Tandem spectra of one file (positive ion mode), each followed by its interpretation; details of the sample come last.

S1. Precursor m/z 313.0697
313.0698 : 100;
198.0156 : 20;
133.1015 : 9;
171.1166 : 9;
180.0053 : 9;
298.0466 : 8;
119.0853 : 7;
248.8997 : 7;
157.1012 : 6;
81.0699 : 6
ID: Low-mass fragments fit 157.1012 C12H13+, 119.0853 C9H11+, 81.0699 C6H9+. tR 4.5 min.

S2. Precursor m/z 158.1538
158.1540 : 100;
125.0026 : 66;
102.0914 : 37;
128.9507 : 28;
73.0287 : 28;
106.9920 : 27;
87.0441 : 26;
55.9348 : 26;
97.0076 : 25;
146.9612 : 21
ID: C9H20NO+; most likely C9H19NO as [M+H]+. No structure assigned. Much of the strong signal is not assigned to this ion. tR 4.5 min.

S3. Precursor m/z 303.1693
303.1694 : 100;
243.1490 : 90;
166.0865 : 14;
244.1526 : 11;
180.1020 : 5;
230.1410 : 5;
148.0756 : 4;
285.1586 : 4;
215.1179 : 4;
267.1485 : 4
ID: Tentatively CCC1=C(C)C(=O)NC1=Cc1[nH]c(C)c(CCC(=O)O)c1C or a related isomer (C17H22N2O3, [M+H]+). tR 4.6 min.
Peak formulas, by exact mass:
- 148.0756 = C9H10NO+ loss of C8H13NO2
- 166.0865 = C9H12NO2+ loss of C8H11NO
- 180.1020 = C10H14NO2+ loss of C7H9NO
- 215.1179 = C13H15N2O+ loss of C4H8O2
- 243.1490 = C15H19N2O+ loss of C2H4O2
- 267.1485 = C17H19N2O+ loss of 2 H2O
- 285.1586 = C17H21N2O2+ loss of H2O
- 303.1694 = precursor
Candidates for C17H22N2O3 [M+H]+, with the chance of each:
- CCC1=C(C)C(=O)NC1=Cc1[nH]c(C)c(CCC(=O)O)c1C: 29%
- CCC1=C(CC)C(=Cc2[nH]cc(CCC(=O)O)c2C)NC1=O: 5%
- CCC1=C(C)C(=O)NC1=Cc1cc(C)c(CCCC(=O)O)[nH]1: 4%
- none of these: 62%

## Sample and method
Organism: Mus musculus
Mass spectrometer: Q Exactive
Study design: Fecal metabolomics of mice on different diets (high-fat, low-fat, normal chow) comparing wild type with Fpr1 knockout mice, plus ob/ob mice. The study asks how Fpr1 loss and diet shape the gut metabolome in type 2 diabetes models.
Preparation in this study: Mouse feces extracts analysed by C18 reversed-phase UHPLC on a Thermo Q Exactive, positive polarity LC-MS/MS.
Sample: genotype: Fpr1 knockout; material: feces; medium: normal chow diet
Title: SEED - Fpr1
